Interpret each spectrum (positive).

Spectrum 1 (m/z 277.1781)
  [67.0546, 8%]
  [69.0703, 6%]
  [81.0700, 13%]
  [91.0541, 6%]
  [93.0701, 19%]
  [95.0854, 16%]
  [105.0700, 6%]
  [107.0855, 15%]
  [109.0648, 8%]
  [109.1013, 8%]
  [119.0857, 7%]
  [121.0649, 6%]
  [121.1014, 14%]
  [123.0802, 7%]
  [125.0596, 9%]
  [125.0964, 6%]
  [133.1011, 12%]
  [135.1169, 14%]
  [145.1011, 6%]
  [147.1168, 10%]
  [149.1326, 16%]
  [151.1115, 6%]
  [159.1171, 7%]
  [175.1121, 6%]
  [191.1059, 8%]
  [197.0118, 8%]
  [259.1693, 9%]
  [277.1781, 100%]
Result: Best ion formula, uncertain: C15H26NaO3+. This scan alone may not settle the call. RT = 3.6 min.
Peaks:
- 67.0546 C5H7+
- 69.0703 C5H9+
- 81.0700 C6H9+
- 91.0541 C7H7+
- 93.0701 C7H9+
- 95.0854 C7H11+
- 105.0700 C8H9+
- 107.0855 C8H11+
- 109.0648 C7H9O+
- 109.1013 C8H13+
- 119.0857 C9H11+
- 121.0649 C8H9O+
- 121.1014 C9H13+
- 123.0802 C8H11O+
- 125.0596 C7H9O2+
- 125.0964 C8H13O+
- 133.1011 C10H13+
- 135.1169 C10H15+
- 145.1011 C11H13+
- 147.1168 C11H15+
- 149.1326 C11H17+
- 151.1115 C10H15O+
- 159.1171 C12H15+
- 175.1121 C12H15O+
- 277.1781 C15H26NaO3+ (precursor)

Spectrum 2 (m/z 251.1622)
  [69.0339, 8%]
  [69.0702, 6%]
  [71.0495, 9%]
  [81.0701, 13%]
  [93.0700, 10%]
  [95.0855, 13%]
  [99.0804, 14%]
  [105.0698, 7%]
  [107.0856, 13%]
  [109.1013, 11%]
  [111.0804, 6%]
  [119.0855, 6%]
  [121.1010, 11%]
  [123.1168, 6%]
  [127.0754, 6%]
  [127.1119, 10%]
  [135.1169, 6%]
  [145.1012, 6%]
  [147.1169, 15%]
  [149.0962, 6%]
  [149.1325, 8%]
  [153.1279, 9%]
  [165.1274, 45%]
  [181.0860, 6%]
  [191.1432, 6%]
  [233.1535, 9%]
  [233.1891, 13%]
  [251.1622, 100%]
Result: Best ion formula, uncertain: C13H24NaO3+. This scan alone may not settle the call. RT = 3.7 min.
Peaks:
- 69.0339 C4H5O+
- 69.0702 C5H9+
- 71.0495 C4H7O+
- 81.0701 C6H9+
- 93.0700 C7H9+
- 95.0855 C7H11+
- 99.0804 C6H11O+
- 105.0698 C8H9+
- 107.0856 C8H11+
- 109.1013 C8H13+
- 111.0804 C7H11O+
- 119.0855 C9H11+
- 121.1010 C9H13+
- 123.1168 C9H15+
- 127.0754 C7H11O2+
- 127.1119 C8H15O+
- 135.1169 C10H15+
- 145.1012 C11H13+
- 147.1169 C11H15+
- 149.0962 C10H13O+
- 149.1325 C11H17+
- 153.1279 C10H17O+
- 165.1274 C11H17O+
- 191.1432 C13H19O+
- 251.1622 C13H24NaO3+ (precursor)

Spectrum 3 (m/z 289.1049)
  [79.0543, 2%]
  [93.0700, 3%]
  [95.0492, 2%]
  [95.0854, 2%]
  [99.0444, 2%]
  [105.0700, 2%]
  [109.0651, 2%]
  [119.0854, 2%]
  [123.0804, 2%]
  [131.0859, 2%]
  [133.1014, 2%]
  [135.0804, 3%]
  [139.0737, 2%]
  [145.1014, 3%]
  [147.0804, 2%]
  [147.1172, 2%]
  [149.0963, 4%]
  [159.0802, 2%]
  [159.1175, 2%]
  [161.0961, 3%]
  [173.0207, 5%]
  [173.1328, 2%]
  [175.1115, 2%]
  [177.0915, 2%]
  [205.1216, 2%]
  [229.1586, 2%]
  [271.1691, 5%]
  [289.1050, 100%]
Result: Likely formula C14H18O5 ([M+Na]+, ion C14H18NaO5+). RT = 3.5 min.
Peaks:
- 79.0543 C6H7+
- 93.0700 C7H9+
- 95.0492 C6H7O+
- 95.0854 C7H11+
- 99.0444 C5H7O2+
- 105.0700 C8H9+
- 109.0651 C7H9O+
- 119.0854 C9H11+
- 123.0804 C8H11O+
- 131.0859 C10H11+
- 133.1014 C10H13+
- 135.0804 C9H11O+
- 139.0737 C6H12NaO2+
- 145.1014 C11H13+
- 147.0804 C10H11O+
- 147.1172 C11H15+
- 149.0963 C10H13O+
- 159.0802 C11H11O+
- 159.1175 C12H15+
- 161.0961 C11H13O+
- 173.0207 C8H6NaO3+
- 175.1115 C12H15O+
- 177.0915 C11H13O2+
- 205.1216 C13H17O2+
- 289.1050 C14H18NaO5+ (precursor)

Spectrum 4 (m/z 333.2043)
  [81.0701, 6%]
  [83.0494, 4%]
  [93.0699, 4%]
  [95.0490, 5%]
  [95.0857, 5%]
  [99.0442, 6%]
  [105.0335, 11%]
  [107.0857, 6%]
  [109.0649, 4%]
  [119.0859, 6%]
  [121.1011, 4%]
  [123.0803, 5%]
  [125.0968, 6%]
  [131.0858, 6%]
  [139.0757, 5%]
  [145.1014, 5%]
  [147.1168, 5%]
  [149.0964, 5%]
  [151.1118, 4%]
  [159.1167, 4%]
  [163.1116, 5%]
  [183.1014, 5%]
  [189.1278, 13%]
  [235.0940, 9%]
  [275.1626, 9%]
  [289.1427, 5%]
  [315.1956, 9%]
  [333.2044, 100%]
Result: Best ion formula, uncertain: C20H29O4+. This scan alone may not settle the call. RT = 3.7 min.
Peaks:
- 81.0701 C6H9+
- 83.0494 C5H7O+
- 93.0699 C7H9+
- 95.0490 C6H7O+
- 95.0857 C7H11+
- 99.0442 C5H7O2+
- 105.0335 C7H5O+
- 107.0857 C8H11+
- 109.0649 C7H9O+
- 119.0859 C9H11+
- 121.1011 C9H13+
- 123.0803 C8H11O+
- 125.0968 C8H13O+
- 131.0858 C10H11+
- 139.0757 C8H11O2+
- 145.1014 C11H13+
- 147.1168 C11H15+
- 149.0964 C10H13O+
- 151.1118 C10H15O+
- 159.1167 C12H15+
- 163.1116 C11H15O+
- 183.1014 C10H15O3+
- 189.1278 C13H17O+
- 289.1427 C17H21O4+
- 315.1956 C20H27O3+
- 333.2044 C20H29O4+ (precursor)

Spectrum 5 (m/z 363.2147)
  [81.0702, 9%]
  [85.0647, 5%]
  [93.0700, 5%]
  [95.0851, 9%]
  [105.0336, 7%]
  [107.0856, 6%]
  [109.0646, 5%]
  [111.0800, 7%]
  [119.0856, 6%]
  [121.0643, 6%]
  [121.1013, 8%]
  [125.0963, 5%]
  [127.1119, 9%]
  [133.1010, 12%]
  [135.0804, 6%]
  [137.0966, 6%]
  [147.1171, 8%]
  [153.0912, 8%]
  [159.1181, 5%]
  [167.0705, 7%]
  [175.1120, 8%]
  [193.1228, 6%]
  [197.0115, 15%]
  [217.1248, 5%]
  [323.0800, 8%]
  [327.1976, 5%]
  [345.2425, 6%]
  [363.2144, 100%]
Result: Best ion formula, uncertain: C21H31O5+. This scan alone may not settle the call. RT = 3.7 min.
Peaks:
- 81.0702 C6H9+
- 85.0647 C5H9O+
- 93.0700 C7H9+
- 95.0851 C7H11+
- 105.0336 C7H5O+
- 107.0856 C8H11+
- 109.0646 C7H9O+
- 111.0800 C7H11O+
- 119.0856 C9H11+
- 121.0643 C8H9O+
- 121.1013 C9H13+
- 125.0963 C8H13O+
- 127.1119 C8H15O+
- 133.1010 C10H13+
- 135.0804 C9H11O+
- 137.0966 C9H13O+
- 147.1171 C11H15+
- 153.0912 C9H13O2+
- 167.0705 C9H11O3+
- 175.1120 C12H15O+
- 193.1228 C12H17O2+
- 363.2144 C21H31O5+ (precursor)

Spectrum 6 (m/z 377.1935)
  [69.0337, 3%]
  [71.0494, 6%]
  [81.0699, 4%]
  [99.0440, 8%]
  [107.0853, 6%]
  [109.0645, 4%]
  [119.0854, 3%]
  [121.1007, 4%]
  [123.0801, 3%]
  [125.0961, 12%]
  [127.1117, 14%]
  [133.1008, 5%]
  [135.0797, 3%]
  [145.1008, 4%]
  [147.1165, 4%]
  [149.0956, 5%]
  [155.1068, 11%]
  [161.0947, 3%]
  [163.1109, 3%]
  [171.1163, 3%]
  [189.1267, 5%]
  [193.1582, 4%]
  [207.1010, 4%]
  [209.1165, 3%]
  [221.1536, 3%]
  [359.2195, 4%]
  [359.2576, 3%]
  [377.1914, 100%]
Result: Best ion formula, uncertain: C19H30NaO6+. Another ion of the same compound would help confirm this. RT = 3.9 min.
Peaks:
- 69.0337 C4H5O+
- 71.0494 C4H7O+
- 81.0699 C6H9+
- 99.0440 C5H7O2+
- 107.0853 C8H11+
- 109.0645 C7H9O+
- 119.0854 C9H11+
- 121.1007 C9H13+
- 123.0801 C8H11O+
- 125.0961 C8H13O+
- 127.1117 C8H15O+
- 133.1008 C10H13+
- 135.0797 C9H11O+
- 145.1008 C11H13+
- 147.1165 C11H15+
- 149.0956 C10H13O+
- 155.1068 C9H15O2+
- 163.1109 C11H15O+
- 171.1163 C13H15+
- 189.1267 C13H17O+
- 193.1582 C13H21O+
- 207.1010 C12H15O3+
- 209.1165 C12H17O3+
- 221.1536 C14H21O2+
- 377.1914 C19H30NaO6+ (precursor)

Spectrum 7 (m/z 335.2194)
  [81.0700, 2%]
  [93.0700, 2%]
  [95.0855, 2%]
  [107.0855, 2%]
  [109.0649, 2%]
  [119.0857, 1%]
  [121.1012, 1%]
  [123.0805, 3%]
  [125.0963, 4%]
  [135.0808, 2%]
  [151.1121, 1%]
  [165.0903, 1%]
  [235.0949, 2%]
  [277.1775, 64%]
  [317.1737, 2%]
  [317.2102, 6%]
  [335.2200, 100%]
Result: Likely formula C18H32O4 ([M+Na]+, ion C18H32NaO4+). This scan alone may not settle the call. RT = 3.6 min.
Peaks:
- 123.0805 C8H11O+
- 125.0963 C8H13O+
- 277.1775 C15H26NaO3+
- 335.2200 C18H32NaO4+ (precursor)

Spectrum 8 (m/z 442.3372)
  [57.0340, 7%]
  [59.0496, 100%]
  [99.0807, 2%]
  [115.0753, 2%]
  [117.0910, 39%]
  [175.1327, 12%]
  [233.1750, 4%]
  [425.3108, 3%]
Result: [M+NH4]+ of C21H44O8, probably PPG (7), CC(O)COC(C)COC(C)COC(C)COC(C)COC(C)COC(C)CO. Likely class: Organooxygen compounds. RT = 3.7 min.
Peaks:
- 57.0340 C3H5O+
- 59.0496 C3H7O+
- 117.0910 C6H13O2+
- 175.1327 C9H19O3+
- 233.1750 C12H25O4+
Ranked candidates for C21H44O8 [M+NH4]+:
- PPG (7), CC(O)COC(C)COC(C)COC(C)COC(C)COC(C)COC(C)CO, p=0.86
- CC(O)COCC(C)OCC(C)OCC(C)OCC(C)OCC(C)OCC(C)O, p=0.03
- none of these, p=0.11

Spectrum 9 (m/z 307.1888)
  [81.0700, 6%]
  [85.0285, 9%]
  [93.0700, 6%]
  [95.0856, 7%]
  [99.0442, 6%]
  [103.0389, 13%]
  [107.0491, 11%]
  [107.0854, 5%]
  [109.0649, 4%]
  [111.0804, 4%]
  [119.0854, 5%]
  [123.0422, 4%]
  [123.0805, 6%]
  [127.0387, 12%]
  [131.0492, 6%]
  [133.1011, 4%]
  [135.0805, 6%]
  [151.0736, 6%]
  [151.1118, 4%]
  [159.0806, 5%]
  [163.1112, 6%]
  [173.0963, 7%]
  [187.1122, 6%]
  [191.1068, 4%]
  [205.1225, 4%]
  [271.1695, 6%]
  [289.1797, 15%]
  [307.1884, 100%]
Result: Small ions: 151.1118 C10H15O+, 135.0805 C9H11O+, 133.1011 C10H13+, 127.0387 C6H7O3+, 123.0805 C8H11O+, 119.0854 C9H11+, 111.0804 C7H11O+, 109.0649 C7H9O+, 107.0854 C8H11+, 107.0491 C7H7O+, 103.0389 C4H7O3+, 99.0442 C5H7O2+, 95.0856 C7H11+, 93.0700 C7H9+, 85.0285 C4H5O2+, 81.0700 C6H9+. No confident formula. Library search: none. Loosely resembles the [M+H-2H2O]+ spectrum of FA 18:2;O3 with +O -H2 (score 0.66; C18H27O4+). RT = 3.6 min

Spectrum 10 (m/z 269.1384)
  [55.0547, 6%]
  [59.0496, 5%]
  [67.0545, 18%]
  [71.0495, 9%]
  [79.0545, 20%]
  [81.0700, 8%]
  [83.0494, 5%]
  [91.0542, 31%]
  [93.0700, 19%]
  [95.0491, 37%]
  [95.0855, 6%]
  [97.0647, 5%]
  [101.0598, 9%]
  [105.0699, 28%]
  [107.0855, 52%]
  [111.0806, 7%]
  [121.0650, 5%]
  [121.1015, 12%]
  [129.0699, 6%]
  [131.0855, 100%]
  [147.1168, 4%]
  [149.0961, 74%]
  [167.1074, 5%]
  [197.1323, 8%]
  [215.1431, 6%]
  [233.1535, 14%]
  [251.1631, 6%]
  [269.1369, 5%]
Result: Likely formula C14H20O5 ([M+H]+, ion C14H21O5+). RT = 3.6 min.
Peaks:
- 55.0547 C4H7+
- 59.0496 C3H7O+
- 67.0545 C5H7+
- 71.0495 C4H7O+
- 79.0545 C6H7+
- 81.0700 C6H9+
- 83.0494 C5H7O+
- 91.0542 C7H7+
- 93.0700 C7H9+
- 95.0491 C6H7O+
- 95.0855 C7H11+
- 97.0647 C6H9O+
- 101.0598 C5H9O2+
- 105.0699 C8H9+
- 107.0855 C8H11+
- 111.0806 C7H11O+
- 121.0650 C8H9O+
- 121.1015 C9H13+
- 129.0699 C10H9+
- 131.0855 C10H11+
- 147.1168 C11H15+
- 149.0961 C10H13O+
- 167.1074 C10H15O2+
- 269.1369 C14H21O5+ (precursor)

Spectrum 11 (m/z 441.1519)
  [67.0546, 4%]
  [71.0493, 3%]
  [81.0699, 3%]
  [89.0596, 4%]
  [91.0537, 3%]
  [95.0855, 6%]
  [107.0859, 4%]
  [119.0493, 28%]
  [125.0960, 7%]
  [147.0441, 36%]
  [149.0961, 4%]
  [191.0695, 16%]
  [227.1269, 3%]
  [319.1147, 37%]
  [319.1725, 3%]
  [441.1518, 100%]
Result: Likely formula C22H26O8 ([M+Na]+, ion C22H26NaO8+). RT = 3.9 min.
Peaks:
- 67.0546 C5H7+
- 71.0493 C4H7O+
- 81.0699 C6H9+
- 89.0596 C4H9O2+
- 91.0537 C7H7+
- 95.0855 C7H11+
- 107.0859 C8H11+
- 119.0493 C8H7O+
- 125.0960 C8H13O+
- 147.0441 C9H7O2+
- 149.0961 C10H13O+
- 191.0695 C11H11O3+
- 227.1269 C12H19O4+
- 319.1147 C15H20NaO6+
- 441.1518 C22H26NaO8+ (precursor)

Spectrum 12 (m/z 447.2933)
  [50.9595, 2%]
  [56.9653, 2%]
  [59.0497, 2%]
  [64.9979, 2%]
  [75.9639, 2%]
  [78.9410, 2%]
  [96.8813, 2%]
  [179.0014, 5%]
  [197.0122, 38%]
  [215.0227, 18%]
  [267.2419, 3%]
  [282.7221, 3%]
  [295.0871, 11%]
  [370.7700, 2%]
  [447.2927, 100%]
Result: Best ion formula, uncertain: C21H44NaO8+. Another ion of the same compound would help confirm this. RT = 3.7 min

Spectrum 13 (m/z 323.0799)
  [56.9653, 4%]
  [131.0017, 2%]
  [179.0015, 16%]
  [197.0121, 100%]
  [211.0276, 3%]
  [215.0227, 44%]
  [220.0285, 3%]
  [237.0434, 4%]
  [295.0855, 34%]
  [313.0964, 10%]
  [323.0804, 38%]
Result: Likely metal adduct ion. RT = 3.7 min

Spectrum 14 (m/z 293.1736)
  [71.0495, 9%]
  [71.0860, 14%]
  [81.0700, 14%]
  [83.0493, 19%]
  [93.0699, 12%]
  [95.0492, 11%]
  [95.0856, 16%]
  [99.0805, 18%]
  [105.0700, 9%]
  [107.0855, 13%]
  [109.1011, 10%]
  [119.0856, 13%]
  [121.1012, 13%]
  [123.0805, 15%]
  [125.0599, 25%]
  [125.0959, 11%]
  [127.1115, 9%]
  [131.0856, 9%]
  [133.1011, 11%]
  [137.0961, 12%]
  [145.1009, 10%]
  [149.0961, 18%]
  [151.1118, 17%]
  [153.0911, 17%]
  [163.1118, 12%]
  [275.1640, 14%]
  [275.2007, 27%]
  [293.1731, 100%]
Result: Composition C17H25O4+; not identified further. This scan alone may not settle the call. RT = 3.6 min.
Peaks:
- 71.0495 C4H7O+
- 71.0860 C5H11+
- 81.0700 C6H9+
- 83.0493 C5H7O+
- 93.0699 C7H9+
- 95.0492 C6H7O+
- 95.0856 C7H11+
- 99.0805 C6H11O+
- 105.0700 C8H9+
- 107.0855 C8H11+
- 109.1011 C8H13+
- 119.0856 C9H11+
- 121.1012 C9H13+
- 123.0805 C8H11O+
- 125.0599 C7H9O2+
- 125.0959 C8H13O+
- 127.1115 C8H15O+
- 131.0856 C10H11+
- 133.1011 C10H13+
- 137.0961 C9H13O+
- 145.1009 C11H13+
- 149.0961 C10H13O+
- 151.1118 C10H15O+
- 153.0911 C9H13O2+
- 163.1118 C11H15O+
- 275.1640 C17H23O3+
- 293.1731 C17H25O4+ (precursor)

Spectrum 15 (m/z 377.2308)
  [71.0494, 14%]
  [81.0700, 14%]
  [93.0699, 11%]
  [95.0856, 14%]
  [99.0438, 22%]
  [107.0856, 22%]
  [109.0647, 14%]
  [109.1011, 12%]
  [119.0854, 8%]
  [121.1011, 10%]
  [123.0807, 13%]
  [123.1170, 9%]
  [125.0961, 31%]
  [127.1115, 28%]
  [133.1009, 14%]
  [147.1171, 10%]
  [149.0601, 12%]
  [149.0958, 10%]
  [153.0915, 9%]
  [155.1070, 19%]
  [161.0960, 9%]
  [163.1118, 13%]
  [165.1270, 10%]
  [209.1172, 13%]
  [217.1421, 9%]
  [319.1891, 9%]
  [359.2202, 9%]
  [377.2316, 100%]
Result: Best ion formula, uncertain: C22H33O5+. RT = 3.7 min.
Peaks:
- 71.0494 C4H7O+
- 81.0700 C6H9+
- 93.0699 C7H9+
- 95.0856 C7H11+
- 99.0438 C5H7O2+
- 107.0856 C8H11+
- 109.0647 C7H9O+
- 109.1011 C8H13+
- 119.0854 C9H11+
- 121.1011 C9H13+
- 123.0807 C8H11O+
- 123.1170 C9H15+
- 125.0961 C8H13O+
- 127.1115 C8H15O+
- 133.1009 C10H13+
- 147.1171 C11H15+
- 149.0601 C9H9O2+
- 149.0958 C10H13O+
- 153.0915 C9H13O2+
- 155.1070 C9H15O2+
- 161.0960 C11H13O+
- 163.1118 C11H15O+
- 165.1270 C11H17O+
- 209.1172 C12H17O3+
- 377.2316 C22H33O5+ (precursor)

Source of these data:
Sample origin: Homo sapiens
Mass spectrometer: Q Exactive
Material: nasal cavity swab
Treatment: bacteriophage therapy with antibiotics
Extract: ethanol-water (1:1)
Method: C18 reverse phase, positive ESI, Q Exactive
Clinical group: Staphylococcus aureus device infection
Time: day 7
Dataset: Bacteriophage
Tags: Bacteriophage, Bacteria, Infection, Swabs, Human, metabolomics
